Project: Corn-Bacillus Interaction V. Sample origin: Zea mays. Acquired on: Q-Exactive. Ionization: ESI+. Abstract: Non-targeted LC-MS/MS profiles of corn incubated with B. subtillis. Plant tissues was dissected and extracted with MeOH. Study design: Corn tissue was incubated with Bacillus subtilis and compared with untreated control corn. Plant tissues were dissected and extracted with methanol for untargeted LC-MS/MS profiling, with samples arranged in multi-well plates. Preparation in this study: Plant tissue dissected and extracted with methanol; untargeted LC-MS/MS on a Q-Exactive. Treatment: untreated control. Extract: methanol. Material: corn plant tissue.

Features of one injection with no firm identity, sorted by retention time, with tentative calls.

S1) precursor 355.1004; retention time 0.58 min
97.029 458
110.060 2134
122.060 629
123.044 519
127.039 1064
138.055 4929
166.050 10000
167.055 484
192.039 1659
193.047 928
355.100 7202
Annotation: C14H20NaO9+; most likely C14H20O9 as [M+Na]+. No structure assigned. Some main peaks are unassigned, so the spectrum may be mixed.

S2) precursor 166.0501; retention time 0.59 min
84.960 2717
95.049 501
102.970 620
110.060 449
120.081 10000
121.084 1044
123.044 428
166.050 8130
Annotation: Tentative composition C8H8NO3+. This scan alone may not settle the call. Some main peaks are unassigned, so the spectrum may be mixed.

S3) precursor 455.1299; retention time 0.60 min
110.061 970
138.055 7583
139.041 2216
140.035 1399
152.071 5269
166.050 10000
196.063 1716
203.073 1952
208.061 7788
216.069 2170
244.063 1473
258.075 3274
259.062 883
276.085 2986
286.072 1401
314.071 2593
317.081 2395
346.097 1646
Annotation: Tentative composition C19H23N2O11+.
Fragment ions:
- 317.081 C8H17N2O11+
- 314.071 C9H16NO11+
- 286.072 C15H12NO5+
- 276.085 C14H14NO5+
- 258.075 C14H12NO4+
- 216.069 C15H8N2+•
- 208.061 C10H10NO4+
- 203.073 C15H9N+•
- 196.063 C12H8N2O+•
- 166.050 C8H8NO3+
- 152.071 C8H10NO2+
- 140.035 C6H6NO3+
- 138.055 C7H8NO2+
- 110.061 C6H8NO+

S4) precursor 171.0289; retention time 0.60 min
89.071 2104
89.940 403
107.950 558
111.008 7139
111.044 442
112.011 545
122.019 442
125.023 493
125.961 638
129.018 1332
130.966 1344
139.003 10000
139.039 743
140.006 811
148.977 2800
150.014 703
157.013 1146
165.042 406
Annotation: C7H7O5+; most likely C7H6O5 as [M+H]+. No structure assigned.
Fragment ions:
- 157.013 C6H5O5+
- 129.018 C5H5O4+
- 125.023 C6H5O3+
- 111.008 C5H3O3+
Chance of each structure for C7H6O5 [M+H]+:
- methyl 2-(2,5-dioxofuran-3-yl)acetate, COC(=O)CC1=CC(=O)OC1=O (0.35)
- other (0.65)

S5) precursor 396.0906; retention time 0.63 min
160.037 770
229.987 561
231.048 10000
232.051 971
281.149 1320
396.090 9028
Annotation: Tentative composition C15H19NNaO10+. This scan alone may not settle the call.
Fragment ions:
- 396.090 C15H19NNaO10+ (precursor)
- 231.048 C7H12NaO7+
- 160.037 C7H7NNaO2+
Chance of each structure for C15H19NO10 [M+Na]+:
- DIMBOA + O-Hex, COc1ccc2c(c1)OC(OC1OC(CO)C(O)C(O)C1O)C(=O)N2O (0.26)
- other (0.74)

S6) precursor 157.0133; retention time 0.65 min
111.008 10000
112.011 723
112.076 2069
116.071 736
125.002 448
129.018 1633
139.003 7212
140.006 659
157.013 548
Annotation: [M+H-H2O]+ of C6H6O6; a weak lead is Aconitic acid, O=C(O)C=C(CC(=O)O)C(=O)O or something close to it.
Fragment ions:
- 157.013 C6H5O5+ (precursor)
- 129.018 C5H5O4+
- 111.008 C5H3O3+
Chance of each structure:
- Citric acid, O=C(O)CC(O)(CC(=O)O)C(=O)O as [M+H-2H2O]+ (0.30)
- Aconitic acid, O=C(O)C=C(CC(=O)O)C(=O)O as [M+H-H2O]+ (0.19)
- 3,4-dihydroxyhexa-2,4-dienedioic acid, O=C(O)C=C(O)C(O)=CC(=O)O as [M+H-H2O]+ (0.03)
- other (0.48)

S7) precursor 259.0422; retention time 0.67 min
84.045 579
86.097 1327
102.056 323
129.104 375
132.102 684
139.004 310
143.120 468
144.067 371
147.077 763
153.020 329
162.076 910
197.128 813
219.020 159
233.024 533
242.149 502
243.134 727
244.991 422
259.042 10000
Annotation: Fragments with one fitting formula: 84.045 C4H6NO+.

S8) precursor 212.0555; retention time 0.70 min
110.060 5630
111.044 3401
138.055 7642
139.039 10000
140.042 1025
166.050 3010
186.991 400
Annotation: Likely DIMBOA, COc1ccc2c(c1)OC(O)C(=O)N2O (C9H9NO5, [M+H]+).
Fragment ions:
- 166.050 C8H8NO3+
- 139.039 C7H7O3+
- 138.055 C7H8NO2+
- 111.044 C6H7O2+
- 110.060 C6H8NO+
Chance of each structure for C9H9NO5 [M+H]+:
- DIMBOA, COc1ccc2c(c1)OC(O)C(=O)N2O (0.74)
- 2,5-dihydroxy-7-methoxy-4H-1,4-benzoxazin-3-one, COc1cc(O)c2c(c1)OC(O)C(=O)N2 (0.03)
- other (0.23)

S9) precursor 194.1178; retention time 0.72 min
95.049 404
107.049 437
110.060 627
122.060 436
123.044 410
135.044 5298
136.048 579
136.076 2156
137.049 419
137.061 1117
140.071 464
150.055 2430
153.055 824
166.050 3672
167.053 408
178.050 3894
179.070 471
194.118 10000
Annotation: Tentative composition C11H16NO2+.
Fragment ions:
- 194.118 C11H16NO2+ (precursor)
- 150.055 C8H8NO2+
- 140.071 C7H10NO2+
- 136.076 C8H10NO+
- 135.044 C8H7O2+
- 123.044 C7H7O2+
- 122.060 C7H8NO+
- 110.060 C6H8NO+
- 107.049 C7H7O+
- 95.049 C6H7O+

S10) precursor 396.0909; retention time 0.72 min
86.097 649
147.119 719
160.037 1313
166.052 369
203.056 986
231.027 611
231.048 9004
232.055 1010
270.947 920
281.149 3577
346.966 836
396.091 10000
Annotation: [M+Na]+ of C15H19NO10; a weak lead is DIMBOA + O-Hex, COc1ccc2c(c1)OC(OC1OC(CO)C(O)C(O)C1O)C(=O)N2O or something close to it. This scan alone may not settle the call.
Fragment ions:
- 396.091 C15H19NNaO10+ (precursor)
- 231.048 C7H12NaO7+
- 231.027 C10H8NaO5+
- 203.056 C8H11O6+
- 160.037 C7H7NNaO2+
- 86.097 C5H12N+
Chance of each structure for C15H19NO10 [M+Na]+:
- DIMBOA + O-Hex, COc1ccc2c(c1)OC(OC1OC(CO)C(O)C(O)C1O)C(=O)N2O (0.69)
- other (0.31)

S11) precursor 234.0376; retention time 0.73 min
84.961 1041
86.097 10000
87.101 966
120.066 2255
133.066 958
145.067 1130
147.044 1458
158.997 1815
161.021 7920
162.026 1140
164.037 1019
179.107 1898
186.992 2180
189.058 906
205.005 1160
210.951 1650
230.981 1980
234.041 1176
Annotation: The ion is C9H9NNaO5+. Another ion of the same compound would help confirm this. Some main peaks are unassigned, so the spectrum may be mixed.

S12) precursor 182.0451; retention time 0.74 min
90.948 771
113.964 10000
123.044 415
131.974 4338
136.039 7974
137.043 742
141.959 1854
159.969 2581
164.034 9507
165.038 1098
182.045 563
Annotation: The ion is C8H8NO4+. Some main peaks are unassigned, so the spectrum may be mixed.

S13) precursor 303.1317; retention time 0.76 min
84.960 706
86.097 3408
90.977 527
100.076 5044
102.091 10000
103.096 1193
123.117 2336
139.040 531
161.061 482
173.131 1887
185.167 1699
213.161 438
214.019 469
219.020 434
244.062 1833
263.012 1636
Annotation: Fragments with one fitting formula: 139.040 C7H7O3+, 123.117 C9H15+, 86.097 C5H12N+.

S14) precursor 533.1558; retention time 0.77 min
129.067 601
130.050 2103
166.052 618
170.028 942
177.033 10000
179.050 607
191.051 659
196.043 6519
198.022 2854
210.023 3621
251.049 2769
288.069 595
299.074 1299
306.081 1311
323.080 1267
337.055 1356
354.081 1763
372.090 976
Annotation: C20H29N4O11S+; most likely C20H28N4O11S as [M+H]+. No structure assigned. Likely class: Carboxylic acids and derivatives.
Fragment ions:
- 372.090 C19H18NO5S+
- 288.069 C15H14NO3S+
- 210.023 C9H8NO3S+
- 198.022 C8H8NO3S+
- 196.043 C9H10NO2S+
- 179.050 C13H7O+
- 130.050 C5H8NO3+
- 129.067 C5H9N2O2+

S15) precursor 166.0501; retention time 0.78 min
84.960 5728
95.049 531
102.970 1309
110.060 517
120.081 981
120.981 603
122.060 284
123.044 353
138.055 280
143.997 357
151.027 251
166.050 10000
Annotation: Probably not a sample metabolite as such: calcium adduct ion, CaC2H12N3O3+.

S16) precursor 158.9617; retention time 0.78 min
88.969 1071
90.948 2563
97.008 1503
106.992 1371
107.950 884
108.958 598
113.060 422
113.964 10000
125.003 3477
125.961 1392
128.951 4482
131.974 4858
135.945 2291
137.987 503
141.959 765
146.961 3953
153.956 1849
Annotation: Reads as inorganic or metal-containing ion.

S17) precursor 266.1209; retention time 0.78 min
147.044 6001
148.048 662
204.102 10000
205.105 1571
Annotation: C14H20NO2S+; most likely C14H20NO2S as [M]+. No structure assigned.
Fragment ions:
- 204.102 C12H14NO2+
- 147.044 C9H7O2+
Chance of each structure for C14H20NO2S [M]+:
- C[S+](C)CCCNC(=O)C=Cc1ccc(O)cc1 (in silico) (0.24)
- other (0.76)

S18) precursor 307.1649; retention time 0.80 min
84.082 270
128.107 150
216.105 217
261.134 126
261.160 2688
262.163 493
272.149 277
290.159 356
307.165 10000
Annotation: Tentative composition C16H23N2O4+. This scan alone may not settle the call.
Fragment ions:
- 307.165 C16H23N2O4+ (precursor)
- 261.160 C15H21N2O2+
- 128.107 C7H14NO+
- 84.082 C5H10N+

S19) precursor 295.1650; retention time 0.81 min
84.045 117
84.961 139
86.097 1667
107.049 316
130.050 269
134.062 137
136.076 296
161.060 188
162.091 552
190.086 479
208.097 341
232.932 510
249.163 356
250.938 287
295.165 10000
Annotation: [M+H]+ of C15H22N2O4; a weak lead is Ile-Tyr, CCC(C)C(N)C(=O)NC(Cc1ccc(O)cc1)C(=O)O or something close to it.
Fragment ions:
- 295.165 C15H23N2O4+ (precursor)
- 208.097 C11H14NO3+
- 190.086 C11H12NO2+
- 162.091 C10H12NO+
- 161.060 C10H9O2+
- 136.076 C8H10NO+
- 130.050 C5H8NO3+
- 107.049 C7H7O+
- 86.097 C5H12N+
- 84.045 C4H6NO+
Chance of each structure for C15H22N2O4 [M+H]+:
- H-Leu-Tyr-OH, CC(C)CC(N)C(=O)NC(Cc1ccc(O)cc1)C(=O)O (0.15)
- Ile-Tyr, CCC(C)C(N)C(=O)NC(Cc1ccc(O)cc1)C(=O)O (0.05)
- other (0.80)

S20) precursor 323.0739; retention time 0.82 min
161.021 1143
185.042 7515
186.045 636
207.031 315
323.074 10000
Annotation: C13H16NaO8+; most likely C13H16O8 as [M+Na]+. No structure assigned. This scan alone may not settle the call.
Fragment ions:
- 323.074 C13H16NaO8+ (precursor)
- 185.042 C6H10NaO5+
- 161.021 C7H6NaO3+

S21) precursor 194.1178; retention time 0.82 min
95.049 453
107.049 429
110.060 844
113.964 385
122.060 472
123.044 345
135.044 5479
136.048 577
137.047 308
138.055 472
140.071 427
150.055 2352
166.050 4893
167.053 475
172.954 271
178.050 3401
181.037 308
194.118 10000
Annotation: C11H16NO2+; most likely C11H15NO2 as [M+H]+. No structure assigned.

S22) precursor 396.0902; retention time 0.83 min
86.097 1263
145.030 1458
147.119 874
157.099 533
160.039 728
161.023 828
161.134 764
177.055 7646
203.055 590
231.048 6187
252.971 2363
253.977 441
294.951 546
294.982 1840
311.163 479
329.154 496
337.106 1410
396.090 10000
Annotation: [M+Na]+ of C15H19NO10; a weak lead is DIMBOA + O-Hex, COc1ccc2c(c1)OC(OC1OC(CO)C(O)C(O)C1O)C(=O)N2O or something close to it. This scan alone may not settle the call.
Fragment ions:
- 396.090 C15H19NNaO10+ (precursor)
- 231.048 C7H12NaO7+
- 203.055 C8H11O6+
- 177.055 C10H9O3+
- 161.023 C9H5O3+
- 160.039 C9H6NO2+
- 86.097 C5H12N+
Chance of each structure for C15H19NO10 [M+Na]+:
- DIMBOA + O-Hex, COc1ccc2c(c1)OC(OC1OC(CO)C(O)C(O)C1O)C(=O)N2O (0.61)
- O=C1C(OC2OC(CO)C(O)C(O)C2O)Oc2cc(CO)ccc2N1O (0.04)
- COC(=O)CC(C=CC(=O)O)=C(C#N)OC1OC(CO)C(O)C(O)C1O (0.03)
- other (0.32)

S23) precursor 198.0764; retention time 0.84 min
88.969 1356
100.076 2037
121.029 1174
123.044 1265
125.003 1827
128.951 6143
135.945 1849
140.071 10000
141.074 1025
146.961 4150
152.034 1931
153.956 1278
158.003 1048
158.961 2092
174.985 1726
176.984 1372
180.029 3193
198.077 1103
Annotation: Tentative composition C9H12NO4+. This scan alone may not settle the call. Some main peaks are unassigned, so the spectrum may be mixed.

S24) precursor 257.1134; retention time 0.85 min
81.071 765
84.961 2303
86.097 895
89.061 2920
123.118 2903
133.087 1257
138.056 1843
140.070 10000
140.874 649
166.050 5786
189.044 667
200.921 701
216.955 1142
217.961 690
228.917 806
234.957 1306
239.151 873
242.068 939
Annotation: Tentative composition C11H17N2O5+. This scan alone may not settle the call.
Fragment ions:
- 166.050 C8H8NO3+
- 140.070 C7H10NO2+
- 138.056 C7H8NO2+
- 89.061 C4H9O2+
- 86.097 C5H12N+
- 81.071 C6H9+

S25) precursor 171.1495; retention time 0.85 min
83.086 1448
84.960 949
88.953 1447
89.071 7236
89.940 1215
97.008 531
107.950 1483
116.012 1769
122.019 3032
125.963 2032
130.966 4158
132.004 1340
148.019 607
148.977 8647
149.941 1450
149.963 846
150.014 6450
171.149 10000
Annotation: Tentative composition C9H19N2O+. This scan alone may not settle the call. Some main peaks are unassigned, so the spectrum may be mixed.
